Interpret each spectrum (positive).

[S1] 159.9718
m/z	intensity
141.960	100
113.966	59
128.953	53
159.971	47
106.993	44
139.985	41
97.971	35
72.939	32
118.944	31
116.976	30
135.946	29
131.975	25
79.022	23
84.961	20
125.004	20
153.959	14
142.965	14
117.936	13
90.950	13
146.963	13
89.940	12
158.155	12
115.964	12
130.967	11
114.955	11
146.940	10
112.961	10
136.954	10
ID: Precursor loses H2O to 141.960, CH2O2 to 113.966. RT = 40 s

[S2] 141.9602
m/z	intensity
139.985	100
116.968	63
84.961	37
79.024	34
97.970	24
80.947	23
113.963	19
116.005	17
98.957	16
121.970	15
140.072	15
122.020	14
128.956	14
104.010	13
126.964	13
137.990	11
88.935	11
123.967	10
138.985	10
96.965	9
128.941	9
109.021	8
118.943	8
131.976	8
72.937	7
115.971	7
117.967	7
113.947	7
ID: Reads as inorganic or metal-containing ion. This scan alone may not settle the call. Estimated probability 0.78. RT = 41 s

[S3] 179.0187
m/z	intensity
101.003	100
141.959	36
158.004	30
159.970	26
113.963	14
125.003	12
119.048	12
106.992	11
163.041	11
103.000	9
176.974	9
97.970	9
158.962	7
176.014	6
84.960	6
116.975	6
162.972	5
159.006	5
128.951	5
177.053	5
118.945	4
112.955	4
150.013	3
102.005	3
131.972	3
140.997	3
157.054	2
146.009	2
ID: Ion formula C4H12NaO2S2+; adduct and structure open. Another ion of the same compound would help confirm this. RT = 84 s

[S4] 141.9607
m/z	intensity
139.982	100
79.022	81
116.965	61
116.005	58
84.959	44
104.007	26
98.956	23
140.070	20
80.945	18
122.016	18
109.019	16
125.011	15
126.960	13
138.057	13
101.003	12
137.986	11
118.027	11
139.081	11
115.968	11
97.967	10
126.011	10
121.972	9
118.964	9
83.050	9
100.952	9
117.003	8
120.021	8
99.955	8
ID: Not annotated. RT = 89 s

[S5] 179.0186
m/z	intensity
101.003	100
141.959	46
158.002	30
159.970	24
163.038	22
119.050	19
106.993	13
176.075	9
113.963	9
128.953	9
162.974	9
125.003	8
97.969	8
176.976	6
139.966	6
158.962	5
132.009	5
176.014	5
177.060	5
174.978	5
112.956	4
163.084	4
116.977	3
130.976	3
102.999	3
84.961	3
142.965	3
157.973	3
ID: Ion formula C4H12NaO2S2+; adduct and structure open. Another ion of the same compound would help confirm this. RT = 134 s

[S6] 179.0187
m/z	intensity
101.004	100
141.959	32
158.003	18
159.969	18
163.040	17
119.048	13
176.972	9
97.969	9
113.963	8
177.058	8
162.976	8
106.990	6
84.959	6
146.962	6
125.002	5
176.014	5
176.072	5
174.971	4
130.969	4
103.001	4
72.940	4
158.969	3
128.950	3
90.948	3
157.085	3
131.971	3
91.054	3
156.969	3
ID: Tentative composition C4H12NaO2S2+. Another ion of the same compound would help confirm this. Estimated probability 0.84. RT = 192 s.
Annotated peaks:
- 101.004 C2H6NaOS+ (loss of C2H6OS)

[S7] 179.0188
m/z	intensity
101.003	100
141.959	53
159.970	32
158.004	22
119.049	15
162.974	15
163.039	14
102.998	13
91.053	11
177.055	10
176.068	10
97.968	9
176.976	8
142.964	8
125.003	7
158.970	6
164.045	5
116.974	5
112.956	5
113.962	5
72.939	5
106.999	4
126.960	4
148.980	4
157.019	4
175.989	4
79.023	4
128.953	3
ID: Tentative composition C4H12NaO2S2+. This scan alone may not settle the call. RT = 217 s

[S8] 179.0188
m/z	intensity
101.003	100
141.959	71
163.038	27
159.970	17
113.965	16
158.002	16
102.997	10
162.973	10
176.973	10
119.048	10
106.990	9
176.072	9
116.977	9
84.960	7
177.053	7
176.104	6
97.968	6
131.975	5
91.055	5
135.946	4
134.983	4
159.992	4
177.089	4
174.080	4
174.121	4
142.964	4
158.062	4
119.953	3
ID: Ion formula C4H12NaO2S2+; adduct and structure open. This scan alone may not settle the call. RT = 239 s

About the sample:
Mass spectrometer: Maxis II HD Bruker q-TOF
Method: filtering window 10 Da
Run type: blank
Project: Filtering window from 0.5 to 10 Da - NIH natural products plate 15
